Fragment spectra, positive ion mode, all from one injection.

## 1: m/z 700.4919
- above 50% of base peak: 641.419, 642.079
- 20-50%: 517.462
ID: Ion formula probably C36H72NNaO8P+. Class: Glycerophospholipids. A better scan would help confirm this. Elutes at 969 s.
Peak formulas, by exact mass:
517.462 = C32H62NaO3+ loss of C4H10NO5P
641.419 = C33H63NaO8P+ loss of C3H9N

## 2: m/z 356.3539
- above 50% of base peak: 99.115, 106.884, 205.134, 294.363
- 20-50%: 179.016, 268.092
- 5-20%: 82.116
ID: Ion formula probably C22H46NO2+. Some main peaks are unassigned, so the spectrum may be mixed. Elutes at 970 s.

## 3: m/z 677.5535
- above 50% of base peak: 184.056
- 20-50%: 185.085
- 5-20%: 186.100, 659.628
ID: Ion formula probably C45H73O4+. A better scan would help confirm this. Some main peaks are unassigned, so the spectrum may be mixed. Elutes at 972 s.

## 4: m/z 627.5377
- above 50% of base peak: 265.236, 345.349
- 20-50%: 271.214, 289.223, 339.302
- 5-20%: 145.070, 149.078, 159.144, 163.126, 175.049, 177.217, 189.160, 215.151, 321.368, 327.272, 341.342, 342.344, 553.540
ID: Ion formula C41H71O4+; adduct and structure open. A better scan would help confirm this. Some main peaks are unassigned, so the spectrum may be mixed. Elutes at 974 s.

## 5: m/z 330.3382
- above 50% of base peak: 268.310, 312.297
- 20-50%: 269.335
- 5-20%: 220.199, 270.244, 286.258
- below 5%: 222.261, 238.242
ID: Ion formula probably C20H44NO2+. Some main peaks are unassigned, so the spectrum may be mixed. Elutes at 976 s.

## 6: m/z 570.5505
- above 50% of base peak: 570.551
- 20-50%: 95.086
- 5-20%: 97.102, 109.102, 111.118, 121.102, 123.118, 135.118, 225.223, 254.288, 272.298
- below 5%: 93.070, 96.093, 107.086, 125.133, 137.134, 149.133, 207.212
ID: Fragments with one fitting formula: 149.133 C11H17+, 137.134 C10H17+, 135.118 C10H15+, 125.133 C9H17+, 123.118 C9H15+, 121.102 C9H13+, 111.118 C8H15+, 109.102 C8H13+, 107.086 C8H11+, 97.102 C7H13+, 95.086 C7H11+, 93.070 C7H9+. Elutes at 977 s.

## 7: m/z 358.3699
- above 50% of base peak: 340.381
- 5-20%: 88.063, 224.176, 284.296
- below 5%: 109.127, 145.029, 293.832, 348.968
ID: Ion formula probably C22H48NO2+. Elutes at 978 s.

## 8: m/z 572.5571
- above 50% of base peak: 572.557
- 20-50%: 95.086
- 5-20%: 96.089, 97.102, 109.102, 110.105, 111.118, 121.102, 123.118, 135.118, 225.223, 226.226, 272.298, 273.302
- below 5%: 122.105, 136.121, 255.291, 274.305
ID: Fragments with one fitting formula: 135.118 C10H15+, 123.118 C9H15+, 121.102 C9H13+, 111.118 C8H15+, 109.102 C8H13+, 97.102 C7H13+, 95.086 C7H11+. Elutes at 978 s.

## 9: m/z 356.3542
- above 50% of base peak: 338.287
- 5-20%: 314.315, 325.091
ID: Ion formula C22H46NO2+; adduct and structure open. Some main peaks are unassigned, so the spectrum may be mixed. Elutes at 979 s.

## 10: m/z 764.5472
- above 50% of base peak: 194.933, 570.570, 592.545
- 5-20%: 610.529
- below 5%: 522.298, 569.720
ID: Ion formula probably C40H79NO10P+. A better scan would help confirm this. Elutes at 980 s.
Peak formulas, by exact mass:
194.933 = C3O8P+
592.545 = C34H75NO4P+ loss of C6H4O6

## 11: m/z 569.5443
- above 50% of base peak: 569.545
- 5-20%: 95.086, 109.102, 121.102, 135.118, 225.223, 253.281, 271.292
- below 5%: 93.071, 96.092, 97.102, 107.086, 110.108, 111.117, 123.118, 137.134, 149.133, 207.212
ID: Fragments with one fitting formula: 149.133 C11H17+, 135.118 C10H15+, 123.118 C9H15+, 121.102 C9H13+, 111.117 C8H15+, 109.102 C8H13+, 107.086 C8H11+, 97.102 C7H13+, 95.086 C7H11+, 93.071 C7H9+. Elutes at 980 s.

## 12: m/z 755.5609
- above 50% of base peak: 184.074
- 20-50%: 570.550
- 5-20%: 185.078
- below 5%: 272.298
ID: Formula candidates: C45H75N2O7+ 0.26. Elutes at 983 s.

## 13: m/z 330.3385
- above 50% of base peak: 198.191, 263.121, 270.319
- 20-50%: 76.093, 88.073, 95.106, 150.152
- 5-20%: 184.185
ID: Ion formula probably C20H44NO2+. Some main peaks are unassigned, so the spectrum may be mixed. Elutes at 984 s.

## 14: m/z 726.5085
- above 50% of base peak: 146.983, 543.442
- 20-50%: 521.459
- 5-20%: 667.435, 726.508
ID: C38H74NNaO8P+; most likely C38H74NO8P as [M+Na]+. No structure assigned. Class: Glycerophospholipids. Elutes at 985 s.
Peak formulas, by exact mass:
146.983 = C2H5NaO4P+
521.459 = C33H61O4+
543.442 = C33H60NaO4+ loss of C5H14NO4P
667.435 = C35H65NaO8P+ loss of C3H9N
726.508 = precursor

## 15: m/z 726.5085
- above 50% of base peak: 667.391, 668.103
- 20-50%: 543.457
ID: Ion formula probably C38H74NNaO8P+. A better scan would help confirm this. Some main peaks are unassigned, so the spectrum may be mixed. Elutes at 985 s.

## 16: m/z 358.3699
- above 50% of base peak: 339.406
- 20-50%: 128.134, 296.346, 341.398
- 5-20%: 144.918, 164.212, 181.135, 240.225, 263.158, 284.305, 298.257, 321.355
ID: Ion formula probably C22H48NO2+. Elutes at 986 s.

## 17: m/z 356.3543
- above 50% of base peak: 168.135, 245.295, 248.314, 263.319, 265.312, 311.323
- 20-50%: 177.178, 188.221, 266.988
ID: Ion formula probably C22H46NO2+. Some main peaks are unassigned, so the spectrum may be mixed. Elutes at 989 s.

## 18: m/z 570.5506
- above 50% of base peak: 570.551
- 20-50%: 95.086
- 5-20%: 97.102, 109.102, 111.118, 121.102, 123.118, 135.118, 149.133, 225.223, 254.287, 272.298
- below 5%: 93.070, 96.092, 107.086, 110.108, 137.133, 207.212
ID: Ion formula probably C35H72NO4+. A better scan would help confirm this. Elutes at 989 s.
Peak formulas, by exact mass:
93.070 = C7H9+
95.086 = C7H11+
97.102 = C7H13+
107.086 = C8H11+
109.102 = C8H13+
111.118 = C8H15+
121.102 = C9H13+
123.118 = C9H15+
135.118 = C10H15+
137.133 = C10H17+
149.133 = C11H17+
207.212 = C15H27+
225.223 = C15H29O+
570.551 = precursor

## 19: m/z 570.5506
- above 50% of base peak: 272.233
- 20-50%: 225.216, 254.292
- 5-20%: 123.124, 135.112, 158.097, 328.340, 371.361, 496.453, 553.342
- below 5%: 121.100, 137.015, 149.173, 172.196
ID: Ion formula probably C35H72NO4+. A better scan would help confirm this. Elutes at 990 s.

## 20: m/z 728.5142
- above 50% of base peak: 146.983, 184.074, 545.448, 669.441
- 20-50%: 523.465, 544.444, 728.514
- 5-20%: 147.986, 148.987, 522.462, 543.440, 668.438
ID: Ion formula probably C38H74NNaO8P+. Class: Glycerophospholipids. The selected precursor is its M+2 isotope peak. Elutes at 990 s.

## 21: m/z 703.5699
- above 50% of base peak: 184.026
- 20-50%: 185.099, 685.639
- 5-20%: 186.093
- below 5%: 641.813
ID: Ion formula probably C47H75O4+. A better scan would help confirm this. Some main peaks are unassigned, so the spectrum may be mixed. Elutes at 992 s.

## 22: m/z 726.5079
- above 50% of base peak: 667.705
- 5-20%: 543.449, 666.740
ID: Ion formula probably C38H74NNaO8P+. A better scan would help confirm this. Some main peaks are unassigned, so the spectrum may be mixed. Elutes at 993 s.

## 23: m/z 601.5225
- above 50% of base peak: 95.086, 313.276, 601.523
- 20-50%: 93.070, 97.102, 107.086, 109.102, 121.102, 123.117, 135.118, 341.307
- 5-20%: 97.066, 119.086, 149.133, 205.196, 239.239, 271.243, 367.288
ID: Ion formula probably C39H69O4+. Elutes at 996 s.
Peak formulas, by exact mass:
93.070 = C7H9+
95.086 = C7H11+
97.066 = C6H9O+
97.102 = C7H13+
107.086 = C8H11+
109.102 = C8H13+
119.086 = C9H11+
121.102 = C9H13+
123.117 = C9H15+
135.118 = C10H15+
149.133 = C11H17+
205.196 = C15H25+
239.239 = C16H31O+
271.243 = C20H31+
313.276 = C19H37O3+
341.307 = C21H41O3+
601.523 = precursor

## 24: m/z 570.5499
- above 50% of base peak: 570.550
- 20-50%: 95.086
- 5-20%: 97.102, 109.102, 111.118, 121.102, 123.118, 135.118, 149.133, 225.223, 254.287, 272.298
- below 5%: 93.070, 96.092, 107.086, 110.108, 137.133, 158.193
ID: Ion formula probably C35H72NO4+. A better scan would help confirm this. Elutes at 999 s.
Peak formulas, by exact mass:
93.070 = C7H9+
95.086 = C7H11+
97.102 = C7H13+
107.086 = C8H11+
109.102 = C8H13+
111.118 = C8H15+
121.102 = C9H13+
123.118 = C9H15+
135.118 = C10H15+
137.133 = C10H17+
149.133 = C11H17+
225.223 = C15H29O+
570.550 = precursor

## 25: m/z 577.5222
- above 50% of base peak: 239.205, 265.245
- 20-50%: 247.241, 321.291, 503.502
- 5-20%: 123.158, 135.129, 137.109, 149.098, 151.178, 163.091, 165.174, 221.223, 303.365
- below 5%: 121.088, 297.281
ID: Ion formula probably C37H69O4+. A better scan would help confirm this. Some main peaks are unassigned, so the spectrum may be mixed. Elutes at 1002 s.

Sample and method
Organism or sample type: Homo sapiens
Instrument: LTQ Orbitrap Velos
Run details: time: 48 h; material: cells; strain: HEK293T
Project: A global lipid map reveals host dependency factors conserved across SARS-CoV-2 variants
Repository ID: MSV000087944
